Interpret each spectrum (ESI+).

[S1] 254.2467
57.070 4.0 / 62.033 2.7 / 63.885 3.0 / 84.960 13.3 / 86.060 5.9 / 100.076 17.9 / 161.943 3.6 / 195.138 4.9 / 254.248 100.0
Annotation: Ion formula C16H32NO+; adduct and structure open. A better scan would help confirm this. Estimated probability 0.95. tR 311 s.
Assigned peaks: 254.248 = C16H32NO+ precursor | 100.076 = C5H10NO+ | 86.060 = C4H8NO+ | 57.070 = C4H9+

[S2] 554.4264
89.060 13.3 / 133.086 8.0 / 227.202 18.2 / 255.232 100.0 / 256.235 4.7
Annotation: [M+NH4]+ of C28H56O9; a weak lead is CCCCCCCCCCCCCC(=O)OCCOCCOCCOCCOCCOCCOCCO or something close to it. Class: Fatty Acyls. Estimated probability 0.61. tR 450 s.
Assigned peaks: 255.232 = C16H31O2+ | 227.202 = C14H27O2+ | 133.086 = C6H13O3+ | 89.060 = C4H9O2+
Ranked candidates for C28H56O9 [M+NH4]+: CCCCCCCCCCCCCC(=O)OCCOCCOCCOCCOCCOCCOCCO, p=0.61 | none of these, p=0.39

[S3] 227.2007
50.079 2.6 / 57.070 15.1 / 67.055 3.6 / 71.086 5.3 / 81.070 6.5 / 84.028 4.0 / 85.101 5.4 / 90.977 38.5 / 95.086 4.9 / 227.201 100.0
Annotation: Ion formula C14H27O2+; adduct and structure open. tR 482 s.

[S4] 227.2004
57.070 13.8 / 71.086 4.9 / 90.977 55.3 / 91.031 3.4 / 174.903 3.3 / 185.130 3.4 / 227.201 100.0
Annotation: C14H27O2+; most likely C14H26O2 as [M+H]+. No structure assigned. tR 527 s.

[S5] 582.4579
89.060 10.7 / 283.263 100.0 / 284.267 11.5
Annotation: [M+NH4]+ of C30H60O9; probably CCCCCCCCCCCCCCCC(=O)OCCOCCOCCOCCOCCOCCOCCO or a near isomer. Class: Fatty Acyls. Estimated probability 0.74. tR 493 s.
Assigned peaks: 283.263 = C18H35O2+ | 89.060 = C4H9O2+
Ranked candidates for C30H60O9 [M+NH4]+: CCCCCCCCCCCCCCCC(=O)OCCOCCOCCOCCOCCOCCOCCO, p=0.74 | none of these, p=0.26

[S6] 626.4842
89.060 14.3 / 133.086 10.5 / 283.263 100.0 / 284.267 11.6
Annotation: [M+NH4]+ of C32H64O10; probably CCCCCCCCCCCCCCCC(=O)OCCOCCOCCOCCOCCOCCOCCOCCO or a near isomer. Class: Fatty Acyls. Estimated probability 0.79. tR 490 s.
Assigned peaks: 283.263 = C18H35O2+ | 133.086 = C6H13O3+ | 89.060 = C4H9O2+
Ranked candidates for C32H64O10 [M+NH4]+: CCCCCCCCCCCCCCCC(=O)OCCOCCOCCOCCOCCOCCOCCOCCO, p=0.79 | none of these, p=0.21

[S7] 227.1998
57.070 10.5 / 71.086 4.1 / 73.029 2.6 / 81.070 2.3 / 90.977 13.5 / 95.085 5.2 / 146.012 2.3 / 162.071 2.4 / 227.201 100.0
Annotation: Ion formula C14H27O2+; adduct and structure open. Class: Fatty Acyls. Estimated probability 1.00. tR 397 s.
Assigned peaks: 227.201 = C14H27O2+ precursor | 95.085 = C7H11+ | 81.070 = C6H9+ | 73.029 = C3H5O2+ | 71.086 = C5H11+ | 57.070 = C4H9+

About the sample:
MS platform: Q Exactive
Method: C18 RP-UHPLC Q Exactive positive
Run type: blank
Project: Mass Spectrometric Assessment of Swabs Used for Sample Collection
Tags: Swab, metabolomics, GNPS, feces
